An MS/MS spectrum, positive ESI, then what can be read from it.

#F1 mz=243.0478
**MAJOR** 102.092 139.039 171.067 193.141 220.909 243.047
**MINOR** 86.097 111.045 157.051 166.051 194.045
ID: Ion formula probably C8H12NaO7+. Observed at 81 s.
Peak assignments: 111.045: C6H7O2+ (loss of C2H5NaO5) | 139.039: C7H7O3+ (loss of CH5NaO4) | 243.047: C8H12NaO7+ precursor

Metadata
Source: Zea mays with Bacillus subtilis
Mass spectrometer: Q-Exactive
Study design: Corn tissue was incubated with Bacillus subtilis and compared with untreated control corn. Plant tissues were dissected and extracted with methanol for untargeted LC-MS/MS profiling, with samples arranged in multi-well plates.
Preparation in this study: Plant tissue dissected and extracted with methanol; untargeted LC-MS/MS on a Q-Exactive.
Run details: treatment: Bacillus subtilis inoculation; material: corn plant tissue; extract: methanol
Study: Corn-Bacillus Interaction V
